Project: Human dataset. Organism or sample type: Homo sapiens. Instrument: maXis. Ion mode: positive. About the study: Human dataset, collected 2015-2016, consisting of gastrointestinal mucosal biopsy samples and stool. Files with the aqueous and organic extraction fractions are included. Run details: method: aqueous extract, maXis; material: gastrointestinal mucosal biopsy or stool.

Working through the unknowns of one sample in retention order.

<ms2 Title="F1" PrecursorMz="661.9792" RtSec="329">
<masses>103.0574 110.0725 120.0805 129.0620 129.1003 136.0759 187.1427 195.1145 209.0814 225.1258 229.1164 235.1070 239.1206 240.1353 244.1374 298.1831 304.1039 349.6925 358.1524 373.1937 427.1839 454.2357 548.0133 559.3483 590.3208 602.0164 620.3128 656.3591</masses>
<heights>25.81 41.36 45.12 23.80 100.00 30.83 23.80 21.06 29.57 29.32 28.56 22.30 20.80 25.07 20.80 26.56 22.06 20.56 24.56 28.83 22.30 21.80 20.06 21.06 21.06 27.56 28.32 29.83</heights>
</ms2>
Small ions: 120.0805 C8H10N+. Often a marker: 120.0805 (phenylalanine immonium); isomers are possible.

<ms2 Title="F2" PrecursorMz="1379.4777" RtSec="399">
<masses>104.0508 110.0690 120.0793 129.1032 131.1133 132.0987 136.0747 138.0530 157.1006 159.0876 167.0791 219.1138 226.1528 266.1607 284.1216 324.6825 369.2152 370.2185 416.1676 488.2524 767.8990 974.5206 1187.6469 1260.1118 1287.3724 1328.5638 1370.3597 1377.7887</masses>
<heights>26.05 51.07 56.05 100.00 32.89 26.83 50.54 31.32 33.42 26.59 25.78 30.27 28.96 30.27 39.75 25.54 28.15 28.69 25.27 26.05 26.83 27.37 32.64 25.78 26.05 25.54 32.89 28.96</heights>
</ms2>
Small ions: 157.1006 C12H13+, 129.1032 C6H13N2O+.

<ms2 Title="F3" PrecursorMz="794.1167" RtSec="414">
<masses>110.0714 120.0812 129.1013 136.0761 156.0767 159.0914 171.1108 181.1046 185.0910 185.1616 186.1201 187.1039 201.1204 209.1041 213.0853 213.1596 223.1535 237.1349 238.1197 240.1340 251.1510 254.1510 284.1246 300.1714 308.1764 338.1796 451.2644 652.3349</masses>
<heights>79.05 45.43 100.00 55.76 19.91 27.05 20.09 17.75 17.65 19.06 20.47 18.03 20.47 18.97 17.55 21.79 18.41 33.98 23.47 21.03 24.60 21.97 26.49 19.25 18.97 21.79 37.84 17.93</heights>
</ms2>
Small ions: 136.0761 C8H10NO+, 120.0812 C8H10N+. Often a marker: 136.0761 (tyrosine immonium), 120.0812 (phenylalanine immonium); isomers are possible.

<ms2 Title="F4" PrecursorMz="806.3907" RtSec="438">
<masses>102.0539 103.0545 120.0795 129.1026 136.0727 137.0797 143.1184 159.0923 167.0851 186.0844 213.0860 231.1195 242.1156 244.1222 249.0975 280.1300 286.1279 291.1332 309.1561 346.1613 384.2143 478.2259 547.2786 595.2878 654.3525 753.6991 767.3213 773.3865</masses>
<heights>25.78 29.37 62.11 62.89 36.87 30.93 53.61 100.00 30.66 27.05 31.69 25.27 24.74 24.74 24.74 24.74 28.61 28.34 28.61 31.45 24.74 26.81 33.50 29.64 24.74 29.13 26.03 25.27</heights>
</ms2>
Small ions: 143.1184 C7H15N2O+, 129.1026 C6H13N2O+, 103.0545 C8H7+, 102.0539 C4H8NO2+.
